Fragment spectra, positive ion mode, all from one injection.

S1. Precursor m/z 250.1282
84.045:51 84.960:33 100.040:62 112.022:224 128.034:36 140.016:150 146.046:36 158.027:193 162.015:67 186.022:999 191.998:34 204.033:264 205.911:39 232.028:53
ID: Ion formula probably C10H20NO6+. This ion alone may not settle the call. Much of the strong signal is not assigned to this ion. RT 5.5 min.

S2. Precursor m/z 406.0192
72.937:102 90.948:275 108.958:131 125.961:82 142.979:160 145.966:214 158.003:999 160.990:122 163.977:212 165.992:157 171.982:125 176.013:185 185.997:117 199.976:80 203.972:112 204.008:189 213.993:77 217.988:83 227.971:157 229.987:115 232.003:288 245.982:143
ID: Likely inorganic or metal-containing ion. Confidence 0.80. RT 5.5 min.

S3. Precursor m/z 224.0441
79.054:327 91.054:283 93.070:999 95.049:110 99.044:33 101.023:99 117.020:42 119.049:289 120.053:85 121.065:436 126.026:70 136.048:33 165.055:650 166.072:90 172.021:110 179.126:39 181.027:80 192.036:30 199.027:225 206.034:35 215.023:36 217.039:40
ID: Fragments with one fitting formula: 101.023 C4H5O3+. Formula: undetermined. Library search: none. RT 5.5 min.

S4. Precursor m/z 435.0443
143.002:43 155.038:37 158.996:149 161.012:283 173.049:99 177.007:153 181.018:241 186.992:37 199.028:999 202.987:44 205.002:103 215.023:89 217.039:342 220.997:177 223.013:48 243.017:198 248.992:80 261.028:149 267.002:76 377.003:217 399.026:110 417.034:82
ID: Ranked ion formulas (unconfirmed): C12H21O13P2+, score 0.64; C17H17NaO10P+, score 0.32. Top candidate: [M+H]+ of C12H20O13P2. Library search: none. RT 5.5 min.

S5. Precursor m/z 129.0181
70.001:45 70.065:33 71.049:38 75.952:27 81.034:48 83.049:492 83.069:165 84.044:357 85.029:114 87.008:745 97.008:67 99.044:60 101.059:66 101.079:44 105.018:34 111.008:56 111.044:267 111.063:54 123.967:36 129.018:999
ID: Mass differences fit C2H2O to 87.008, CO2 to 85.029. Ion formula probably C5H5O4+. RT 5.5 min.

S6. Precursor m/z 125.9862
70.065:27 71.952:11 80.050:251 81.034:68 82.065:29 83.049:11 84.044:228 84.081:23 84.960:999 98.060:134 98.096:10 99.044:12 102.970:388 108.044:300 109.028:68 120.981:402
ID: Reads as calcium adduct ion (CaC3H4NO2+). Confidence 0.65. RT 5.6 min.

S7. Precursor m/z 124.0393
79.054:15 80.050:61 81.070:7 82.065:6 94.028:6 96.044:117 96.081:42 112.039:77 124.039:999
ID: Mass differences fit CO to 96.044, CO2 to 80.050. C6H6NO2+; most likely C6H5NO2 as [M+H]+. No structure assigned. Confidence 0.78. RT 5.6 min.

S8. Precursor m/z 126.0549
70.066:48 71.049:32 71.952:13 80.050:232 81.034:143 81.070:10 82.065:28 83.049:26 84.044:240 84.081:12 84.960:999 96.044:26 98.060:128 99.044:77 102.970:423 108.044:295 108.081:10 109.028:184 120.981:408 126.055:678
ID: Mass differences fit NH3 to 109.028, H2O to 108.044, C2H2O to 84.044, CH2O2 to 80.050. C6H8NO2+; most likely C6H7NO2 as [M+H]+. No structure assigned. RT 5.7 min.

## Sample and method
Source: Solanum lycopersicum
MS platform: Q Exactive
Material: Seedling
Time: 3 days post planting
Method: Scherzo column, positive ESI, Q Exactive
Extract: methanol-water (1:1)
Dataset: Tomato Endophyte Positive Mode
